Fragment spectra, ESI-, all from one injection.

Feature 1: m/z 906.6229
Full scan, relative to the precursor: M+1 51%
906.6238[0.40] <C51H89NO10P- precursor>
881.5246[0.40]
880.6195[0.60]
880.5820[0.60]
790.5502[0.40]
790.5264[0.60]
770.5646[0.60]
744.5836[0.40]
744.5568[0.60]
716.5071[1.00]
716.4732[0.20]
147.0066[0.20] <CH8O6P->
146.9606[0.20]
141.0191[0.20] <C6H5O4->
121.0299[0.40] <C7H5O2->
121.0222[0.20]
119.9472[0.40]
115.0400[0.20] <C5H7O3->
Which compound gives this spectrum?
Ion formula probably C51H89NO10P-. Retention 1.9 min.

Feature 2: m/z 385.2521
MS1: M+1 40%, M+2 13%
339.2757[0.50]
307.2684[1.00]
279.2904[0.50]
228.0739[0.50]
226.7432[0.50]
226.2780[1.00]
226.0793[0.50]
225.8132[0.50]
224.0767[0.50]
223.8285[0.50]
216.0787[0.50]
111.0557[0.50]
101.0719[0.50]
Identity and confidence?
Composition C20H37N2O3S-; not identified further. A better scan would help confirm this. Much of the strong signal is not assigned to this ion. Retention 1.9 min.

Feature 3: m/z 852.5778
852.5753[0.92] <C47H83NO10P- precursor>
824.6176[0.17]
802.5624[0.17] <C43H81NO10P- (loss of C4H2)>
802.4948[0.17]
778.5697[1.00] <C45H81NO7P- (loss of C2H2O3)>
750.5539[0.25]
750.5154[0.25]
742.5414[0.17]
716.5447[0.33]
716.5146[0.54]
716.4770[0.17]
305.2618[0.17]
303.2397[0.17]
281.2429[0.17]
121.0299[0.33] <C7H5O2->
119.9502[0.17]
92.9281[0.25]
61.9890[0.17]
What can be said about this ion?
Ion formula probably C47H83NO10P-. Class: Glycerophospholipids. Retention 1.9 min.

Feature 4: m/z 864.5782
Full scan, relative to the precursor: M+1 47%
864.5721[0.32] <C46H84NNaO10P- precursor>
840.5467[0.07]
805.4902[0.07]
791.5612[0.11]
791.5375[0.31]
790.5376[1.00]
790.4586[0.07]
767.5284[0.07]
766.5516[0.14]
766.5244[0.28]
754.5891[0.07]
754.5621[0.07]
752.5602[0.07]
728.5626[0.07]
728.5436[0.14]
327.2352[0.18] <C22H31O2->
283.2468[0.07]
121.0298[0.11] <C7H5O2->
Annotation?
Ion formula probably C46H84NNaO10P-. Another ion of the same compound would help confirm this. Retention 1.9 min.

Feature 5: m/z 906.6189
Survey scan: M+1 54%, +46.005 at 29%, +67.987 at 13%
906.6188[0.60] <C51H89NO10P- precursor>
864.6011[0.11]
864.5598[0.23]
864.5019[0.17]
824.4918[0.11]
791.5256[0.17] <C45H76O9P->
790.5297[1.00]
770.5679[0.41]
770.5405[0.23]
375.0339[0.06]
327.2352[0.06] <C22H31O2->
148.0373[0.06]
147.0081[0.06]
146.9639[0.11]
121.9436[0.06]
121.0329[0.11]
119.9470[0.06]
115.0384[0.06] <C5H7O3->
Identity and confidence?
Ion formula probably C51H89NO10P-. A better scan would help confirm this. Retention 1.9 min.

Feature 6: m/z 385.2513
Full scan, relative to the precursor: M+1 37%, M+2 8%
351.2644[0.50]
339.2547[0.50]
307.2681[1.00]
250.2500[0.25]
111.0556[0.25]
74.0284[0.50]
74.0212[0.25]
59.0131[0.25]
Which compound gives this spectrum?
C20H37N2O3S-; most likely C20H38N2O3S as [M-H]-. No structure assigned. Much of the strong signal is not assigned to this ion. Retention 1.9 min.

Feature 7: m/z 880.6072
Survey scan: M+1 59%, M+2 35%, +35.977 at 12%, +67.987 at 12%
880.5978[1.00] <C49H87NO10P- precursor>
872.5562[0.31]
871.6100[0.31]
871.5188[0.46]
866.5605[0.31]
797.5696[0.15] <C45H82O9P- (loss of C4H5NO)>
792.5221[0.15] <C44H75NO9P- (loss of C5H12O)>
762.5575[0.15]
762.5071[0.46]
744.5369[0.62]
744.5024[0.15]
742.5292[0.15]
688.5453[0.15]
281.2497[0.46] <C18H33O2->
255.2292[0.15]
121.0282[0.77] <C7H5O2->
111.0185[0.15]
77.0447[0.15]
Best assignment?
Probably PE 42:5, C47H84NO8P, as [M+CH3COO]-. Retention 1.9 min.

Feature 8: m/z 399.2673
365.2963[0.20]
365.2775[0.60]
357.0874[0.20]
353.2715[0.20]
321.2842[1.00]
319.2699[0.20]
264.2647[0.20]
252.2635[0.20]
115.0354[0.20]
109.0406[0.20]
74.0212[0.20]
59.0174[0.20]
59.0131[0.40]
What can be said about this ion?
Precursor loses H2S to 365.2775. Low-mass fragments fit 59.0131 C2H3O2-. No formula scored well. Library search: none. Retention 2.0 min.

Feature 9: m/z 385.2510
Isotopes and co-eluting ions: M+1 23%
351.2566[0.19]
339.2677[0.56] <C19H35N2O3- (loss of CH2S)>
307.2755[1.00] <C19H35N2O- (loss of CH2O2S)>
279.2785[0.19] <C18H35N2->
250.2523[0.19] <C17H32N->
238.2497[0.19]
223.1814[0.19] <C13H23N2O->
143.0419[0.19]
111.0571[0.19] <C5H7N2O->
74.0248[0.37] <C2H4NO2->
42.0000[0.19] <CNO->
Identity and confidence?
C20H37N2O3S-; most likely C20H38N2O3S as [M-H]-. No structure assigned. Class: Carboxylic acids and derivatives. A better scan would help confirm this. Retention 2.0 min.

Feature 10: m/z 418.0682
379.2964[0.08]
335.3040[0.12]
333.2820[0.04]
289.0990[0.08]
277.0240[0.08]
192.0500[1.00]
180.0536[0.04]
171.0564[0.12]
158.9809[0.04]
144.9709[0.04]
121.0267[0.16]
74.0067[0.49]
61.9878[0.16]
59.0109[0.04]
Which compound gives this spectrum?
Tentative formulas, best first: C16H15F3N3O5S-, score 0.30. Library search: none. Retention 2.0 min.

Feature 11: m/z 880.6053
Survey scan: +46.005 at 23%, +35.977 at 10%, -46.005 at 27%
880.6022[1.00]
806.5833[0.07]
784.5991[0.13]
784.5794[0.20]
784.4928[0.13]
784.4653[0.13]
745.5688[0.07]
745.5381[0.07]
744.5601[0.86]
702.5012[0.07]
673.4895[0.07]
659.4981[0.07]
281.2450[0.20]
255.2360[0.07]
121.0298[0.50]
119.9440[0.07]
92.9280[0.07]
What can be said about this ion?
Ion formula probably C49H87NO10P-. Retention 2.0 min.

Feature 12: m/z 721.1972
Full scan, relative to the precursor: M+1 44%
721.2005[1.00] <C30H34BrN12O5- precursor>
703.5367[0.46]
703.4883[0.16]
580.1591[0.16]
580.1388[0.24]
417.2488[0.16]
387.0970[0.39]
365.1298[0.16]
355.0695[0.39]
303.2346[0.16]
302.2200[0.24]
301.2095[0.24]
289.0965[0.32]
287.1336[0.24]
281.0494[0.16]
253.2173[0.16]
192.0519[0.39] <C7H6N5O2->
149.0545[0.08]
Best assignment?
Ion formula probably C30H34BrN12O5-. A better scan would help confirm this. Retention 2.0 min.
Possible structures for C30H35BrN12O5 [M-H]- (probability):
Brostallicin, C=C(Br)C(=O)Nc1cc(C(=O)Nc2cc(C(=O)Nc3cc(C(=O)Nc4cc(C(=O)NCCNC(=N)N)n(C)c4)n(C)c3)n(C)c2)n(C)c1: 0.18
something else: 0.82

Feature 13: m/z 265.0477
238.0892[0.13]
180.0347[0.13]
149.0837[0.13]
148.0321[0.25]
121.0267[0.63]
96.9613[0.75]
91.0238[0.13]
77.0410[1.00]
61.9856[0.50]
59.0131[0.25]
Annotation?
Low-mass fragments fit 59.0131 C2H3O2-. Tentative formulas, best first: C8H13N2O6S-, score 0.14. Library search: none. The spectrum may be mixed. Retention 2.0 min.

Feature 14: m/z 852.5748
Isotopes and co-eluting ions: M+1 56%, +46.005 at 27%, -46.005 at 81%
852.5826[0.04] <C47H83NO10P- precursor>
818.5714[0.11]
778.5767[0.02]
778.5414[0.02]
768.5641[0.02]
759.4990[0.02]
745.5456[0.04]
745.5264[0.06]
744.5483[1.00]
742.1960[0.02]
716.5552[0.02]
716.5101[0.09]
281.2473[0.08] <C18H33O2->
255.2247[0.04]
121.0282[0.04]
Which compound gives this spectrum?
Ion formula probably C47H83NO10P-. A better scan would help confirm this. Retention 2.0 min.

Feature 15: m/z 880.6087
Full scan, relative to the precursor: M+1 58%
880.6019[0.47] <C49H87NO10P- precursor>
852.5621[0.08]
852.5211[0.03]
819.5446[0.03]
818.5673[0.05] <C47H81NO8P- (loss of C2H6O2)>
778.5610[0.05]
759.4952[0.03]
745.5648[0.08]
745.5302[0.05]
744.5483[1.00]
743.5403[0.03]
742.5445[0.03]
742.2037[0.03]
716.5251[0.24]
281.2520[0.05]
255.2247[0.03]
121.0298[0.24] <C7H5O2->
Annotation?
A weak lead: PC 40:5, C48H86NO8P, [M+HCOO]-. A better scan would help confirm this. Retention 2.0 min.

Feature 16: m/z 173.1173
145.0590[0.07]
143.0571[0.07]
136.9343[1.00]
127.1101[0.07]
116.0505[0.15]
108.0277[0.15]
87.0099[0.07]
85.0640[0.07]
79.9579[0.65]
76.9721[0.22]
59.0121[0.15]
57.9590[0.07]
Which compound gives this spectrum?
Low-mass fragments fit 59.0121 C2H3O2-. No formula scored well. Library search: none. Retention 2.0 min.

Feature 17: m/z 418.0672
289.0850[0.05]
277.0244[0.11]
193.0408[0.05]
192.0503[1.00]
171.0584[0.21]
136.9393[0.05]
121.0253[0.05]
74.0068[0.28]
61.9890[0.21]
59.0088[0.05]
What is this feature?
No formula scored well. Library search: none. Retention 2.0 min.

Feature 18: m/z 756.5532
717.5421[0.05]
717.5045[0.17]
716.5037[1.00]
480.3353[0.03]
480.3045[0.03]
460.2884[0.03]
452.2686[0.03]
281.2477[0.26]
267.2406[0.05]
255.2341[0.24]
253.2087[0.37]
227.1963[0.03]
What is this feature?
Ion formula probably C42H79NO8P-. Retention 2.0 min.

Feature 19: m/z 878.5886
878.5779[1.00]
804.5862[0.19] <C47H83NO7P- (loss of C2H2O3)>
757.5690[0.09]
757.5342[0.09] <C42H78O9P->
756.6025[0.09]
756.5445[0.49]
756.4827[0.14] <C40H71NO10P->
743.5491[0.14]
742.5187[0.69]
717.5195[0.19] <C43H74O6P->
716.5262[0.63]
281.2501[0.24] <C18H33O2->
267.2337[0.09] <C17H31O2->
255.2273[0.09]
253.2222[0.09]
121.0300[0.98] <C7H5O2->
117.9229[0.05]
116.9271[0.05]
Best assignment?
A weak lead: PC 40:6, C48H84NO8P, [M+HCOO]-. A better scan would help confirm this. Retention 2.0 min.

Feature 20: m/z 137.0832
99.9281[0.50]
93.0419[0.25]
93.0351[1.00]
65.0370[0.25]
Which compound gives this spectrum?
Composition C6H9N4-; not identified further. A better scan would help confirm this. Much of the strong signal is not assigned to this ion. The spectrum may be mixed. Retention 2.1 min.

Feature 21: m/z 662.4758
535.2909[0.50]
375.0235[0.50]
281.2477[0.50] <C18H33O2->
255.2273[0.50]
227.2006[1.00] <C14H27O2->
199.1383[0.50]
192.0444[0.50]
What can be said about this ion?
Ion formula probably C35H69NO8P-. Class: Glycerophospholipids. The spectrum may be mixed. Retention 2.1 min.

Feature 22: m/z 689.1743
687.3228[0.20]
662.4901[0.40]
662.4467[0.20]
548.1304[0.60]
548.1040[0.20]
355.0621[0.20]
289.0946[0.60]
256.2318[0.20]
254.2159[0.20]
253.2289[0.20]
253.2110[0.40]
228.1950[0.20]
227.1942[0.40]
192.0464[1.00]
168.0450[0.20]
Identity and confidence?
Ion formula probably C32H34N4NaO8S2-. Another ion of the same compound would help confirm this. The spectrum may be mixed. Retention 2.1 min.

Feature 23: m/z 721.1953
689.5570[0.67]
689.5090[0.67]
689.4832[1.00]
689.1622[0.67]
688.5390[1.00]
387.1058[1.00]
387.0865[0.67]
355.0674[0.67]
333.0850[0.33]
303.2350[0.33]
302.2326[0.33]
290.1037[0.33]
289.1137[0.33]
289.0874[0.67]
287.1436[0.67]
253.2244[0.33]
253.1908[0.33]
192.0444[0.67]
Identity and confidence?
Ion formula probably C30H34BrN12O5-. A better scan would help confirm this. The spectrum may be mixed. Retention 2.1 min.
Possible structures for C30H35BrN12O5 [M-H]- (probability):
Brostallicin, C=C(Br)C(=O)Nc1cc(C(=O)Nc2cc(C(=O)Nc3cc(C(=O)Nc4cc(C(=O)NCCNC(=N)N)n(C)c4)n(C)c3)n(C)c2)n(C)c1: 0.18
something else: 0.82

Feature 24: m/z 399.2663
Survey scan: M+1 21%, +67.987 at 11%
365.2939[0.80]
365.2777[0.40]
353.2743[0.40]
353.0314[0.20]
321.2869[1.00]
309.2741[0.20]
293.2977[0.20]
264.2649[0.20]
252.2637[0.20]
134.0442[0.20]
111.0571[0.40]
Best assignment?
Precursor loses H2S to 365.2777. Low-mass fragments fit 111.0571 C5H7N2O-. No formula scored well. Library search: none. Retention 2.1 min.

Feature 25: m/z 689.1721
689.1687[0.47] <C32H34N4NaO8S2- precursor>
662.4567[0.15]
548.1329[0.70]
548.1132[0.29]
452.2679[0.07] <C30H34N3O->
365.1271[0.07]
357.1219[0.07]
289.1038[0.29]
256.2336[0.07]
255.2360[0.07]
254.2223[0.29]
253.2151[0.22]
227.2066[0.37]
193.0483[0.07]
192.0481[1.00]
171.0582[0.15]
168.0411[0.07]
74.0030[0.07]
Identity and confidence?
Ion formula probably C32H34N4NaO8S2-. Another ion of the same compound would help confirm this. Retention 2.1 min.

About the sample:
Organism: Homo sapiens
Instrument: ABI Sciex 6600 TripleTOF
Material: Cultured cells
Genotype: circLARP2 knockout
Strain: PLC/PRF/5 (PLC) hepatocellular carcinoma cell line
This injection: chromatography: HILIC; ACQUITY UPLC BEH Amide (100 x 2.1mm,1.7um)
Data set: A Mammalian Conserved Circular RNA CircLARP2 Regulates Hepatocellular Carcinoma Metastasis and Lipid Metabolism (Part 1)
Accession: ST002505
